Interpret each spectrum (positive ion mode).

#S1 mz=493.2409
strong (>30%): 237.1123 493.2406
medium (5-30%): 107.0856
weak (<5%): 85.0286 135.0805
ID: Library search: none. No confident formula. By mass alone: 135.0805 C9H11O+, 107.0856 C8H11+. Retention time: 8.5 min.

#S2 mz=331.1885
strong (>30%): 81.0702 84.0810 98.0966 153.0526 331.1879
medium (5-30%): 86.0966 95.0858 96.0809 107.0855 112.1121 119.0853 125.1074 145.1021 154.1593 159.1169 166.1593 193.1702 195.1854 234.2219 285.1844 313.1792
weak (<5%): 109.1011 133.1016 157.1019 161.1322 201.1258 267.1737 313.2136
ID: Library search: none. No confident formula. By mass alone: 166.1593 C11H20N+, 161.1322 C12H17+, 159.1169 C12H15+, 154.1593 C10H20N+, 133.1016 C10H13+, 125.1074 C7H13N2+, 119.0853 C9H11+, 112.1121 C7H14N+, 109.1011 C8H13+, 107.0855 C8H11+, 98.0966 C6H12N+, 96.0809 C6H10N+, 95.0858 C7H11+, 86.0966 C5H12N+, 84.0810 C5H10N+, 81.0702 C6H9+. Commonly read as 84.0810 (lysine or pipecolate immonium), though other structures fit. Retention time: 9.8 min.

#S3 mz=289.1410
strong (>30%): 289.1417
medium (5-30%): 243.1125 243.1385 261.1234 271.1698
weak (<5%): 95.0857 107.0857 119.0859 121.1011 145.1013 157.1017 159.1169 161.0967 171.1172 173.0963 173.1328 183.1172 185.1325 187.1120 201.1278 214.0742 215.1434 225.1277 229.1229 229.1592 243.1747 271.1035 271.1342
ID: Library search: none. No confident formula. By mass alone: 173.1328 C13H17+, 159.1169 C12H15+, 121.1011 C9H13+, 119.0859 C9H11+, 107.0857 C8H11+, 95.0857 C7H11+. Retention time: 6.6 min.

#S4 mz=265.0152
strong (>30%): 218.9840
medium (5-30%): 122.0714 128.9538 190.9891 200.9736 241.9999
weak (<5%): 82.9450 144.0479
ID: Reads as metal adduct ion. Confidence 0.66. Retention time: 0.6 min.

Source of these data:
Source given for the study: environmental samples
MS platform: Q Exactive
Method: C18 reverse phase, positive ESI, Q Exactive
Material: seawater dissolved organic matter
Extract: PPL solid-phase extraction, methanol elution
Latitude and longitude as deposited: 34.85 N, 121.51 W
Project: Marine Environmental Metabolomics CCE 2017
